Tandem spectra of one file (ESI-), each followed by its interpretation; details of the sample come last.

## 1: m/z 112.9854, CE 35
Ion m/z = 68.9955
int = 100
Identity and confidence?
[M-H]- of C2HF3O2; best candidate, uncertain: Trifluoroacetic acid, O=C(O)C(F)(F)F. Retention 7.4 min.
Possible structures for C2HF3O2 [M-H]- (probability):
Trifluoroacetic acid, O=C(O)C(F)(F)F, p=56%
not listed, p=44%
Peak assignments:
m/z 68.9955 CF3-

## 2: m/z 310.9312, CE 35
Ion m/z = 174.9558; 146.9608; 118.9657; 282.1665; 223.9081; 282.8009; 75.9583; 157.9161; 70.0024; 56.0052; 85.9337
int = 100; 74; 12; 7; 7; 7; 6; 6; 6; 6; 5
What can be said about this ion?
Reads as inorganic or metal-containing ion. Retention 7.3 min.

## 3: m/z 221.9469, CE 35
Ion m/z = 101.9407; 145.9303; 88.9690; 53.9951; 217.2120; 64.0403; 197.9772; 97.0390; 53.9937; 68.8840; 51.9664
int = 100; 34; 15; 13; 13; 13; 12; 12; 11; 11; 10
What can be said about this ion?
Reads as metal adduct ion. Retention 7.4 min.

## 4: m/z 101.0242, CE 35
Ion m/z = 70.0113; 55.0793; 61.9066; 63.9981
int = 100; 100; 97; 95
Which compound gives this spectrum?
Composition C4H5O3-; not identified further. A better scan would help confirm this. Much of the strong signal is not assigned to this ion. The spectrum may be mixed. Retention 7.3 min.

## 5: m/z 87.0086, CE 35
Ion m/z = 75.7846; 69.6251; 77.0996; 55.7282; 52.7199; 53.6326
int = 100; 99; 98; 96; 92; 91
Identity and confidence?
Ion formula probably C3H3O3-. Possibly formed in the source. Much of the strong signal is not assigned to this ion. Retention 7.3 min.

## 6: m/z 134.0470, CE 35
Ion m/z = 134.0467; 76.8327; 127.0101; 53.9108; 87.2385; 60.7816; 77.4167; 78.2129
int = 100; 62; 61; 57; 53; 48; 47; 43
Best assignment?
Ion formula probably C5H4N5-. A better scan would help confirm this. Much of the strong signal is not assigned to this ion. Retention 7.5 min.

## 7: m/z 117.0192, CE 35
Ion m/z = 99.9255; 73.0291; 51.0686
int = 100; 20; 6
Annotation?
Ion formula probably C4H5O4-. A better scan would help confirm this. Much of the strong signal is not assigned to this ion. The spectrum may be mixed. Retention 7.4 min.

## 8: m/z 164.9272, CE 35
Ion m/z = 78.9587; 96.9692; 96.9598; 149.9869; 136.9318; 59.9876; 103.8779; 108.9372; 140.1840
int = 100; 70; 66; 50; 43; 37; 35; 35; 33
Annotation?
Reads as inorganic or metal-containing ion. Retention 7.5 min.

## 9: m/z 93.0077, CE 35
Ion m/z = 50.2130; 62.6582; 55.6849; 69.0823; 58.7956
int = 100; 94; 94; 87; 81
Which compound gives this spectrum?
Reads as inorganic or metal-containing ion. A better scan would help confirm this. Retention 7.5 min.

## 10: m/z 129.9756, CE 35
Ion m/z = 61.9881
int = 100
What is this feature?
Reads as inorganic or metal-containing ion. A better scan would help confirm this. Retention 7.5 min.

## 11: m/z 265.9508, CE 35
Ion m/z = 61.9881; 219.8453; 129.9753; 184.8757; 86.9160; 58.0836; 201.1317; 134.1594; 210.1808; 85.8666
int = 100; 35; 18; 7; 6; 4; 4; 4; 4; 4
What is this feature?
Probably not a sample metabolite as such: salt cluster ion, C3H3NO9Na3-. Retention 7.5 min.

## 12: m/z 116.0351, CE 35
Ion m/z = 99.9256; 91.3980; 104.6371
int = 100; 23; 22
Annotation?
Composition C4H6NO3-; not identified further. A better scan would help confirm this. Much of the strong signal is not assigned to this ion. The spectrum may be mixed. Retention 7.5 min.

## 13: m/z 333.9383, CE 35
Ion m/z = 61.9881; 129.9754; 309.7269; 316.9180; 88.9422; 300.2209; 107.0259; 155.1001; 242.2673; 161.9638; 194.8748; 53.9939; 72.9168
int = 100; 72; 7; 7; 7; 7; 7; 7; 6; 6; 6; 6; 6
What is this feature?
Probably not a sample metabolite as such: salt cluster ion, C4H4NO11Na4-. A better scan would help confirm this. Retention 7.4 min.

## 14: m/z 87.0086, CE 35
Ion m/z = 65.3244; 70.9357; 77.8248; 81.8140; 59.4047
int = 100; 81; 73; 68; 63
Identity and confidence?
Composition C3H3O3-; not identified further. Possibly formed in the source. Much of the strong signal is not assigned to this ion. Retention 7.5 min.

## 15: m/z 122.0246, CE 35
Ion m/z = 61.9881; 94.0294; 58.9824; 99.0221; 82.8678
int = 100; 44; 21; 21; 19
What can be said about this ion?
Ion formula probably C6H4NO2-. A better scan would help confirm this. Much of the strong signal is not assigned to this ion. Retention 7.3 min.

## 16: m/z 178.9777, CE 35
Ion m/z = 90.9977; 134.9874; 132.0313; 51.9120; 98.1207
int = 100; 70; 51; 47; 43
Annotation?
Reads as inorganic or metal-containing ion. A better scan would help confirm this. Retention 7.3 min.

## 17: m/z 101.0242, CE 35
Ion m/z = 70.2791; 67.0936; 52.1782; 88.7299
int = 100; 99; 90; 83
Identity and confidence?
Composition C4H5O3-; not identified further. A better scan would help confirm this. Much of the strong signal is not assigned to this ion. The spectrum may be mixed. Retention 7.4 min.

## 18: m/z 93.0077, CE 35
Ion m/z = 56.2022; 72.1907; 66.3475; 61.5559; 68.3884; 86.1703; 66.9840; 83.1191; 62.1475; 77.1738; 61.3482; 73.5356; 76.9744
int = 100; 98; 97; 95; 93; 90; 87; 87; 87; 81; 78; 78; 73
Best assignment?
Reads as inorganic or metal-containing ion. A better scan would help confirm this. Retention 7.4 min.

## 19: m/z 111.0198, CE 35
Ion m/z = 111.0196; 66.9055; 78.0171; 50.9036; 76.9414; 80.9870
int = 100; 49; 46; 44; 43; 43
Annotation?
Reads as inorganic or metal-containing ion. Retention 7.5 min.

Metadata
Organism: Vibrio cholerae
Mass spectrometer: Thermo Fusion Orbitrap
Method: rp neg
Material: bacterial cells
Strain: N16961 background
Sample metadata: factor: mutanat; sample source: Bacterial origin
Study: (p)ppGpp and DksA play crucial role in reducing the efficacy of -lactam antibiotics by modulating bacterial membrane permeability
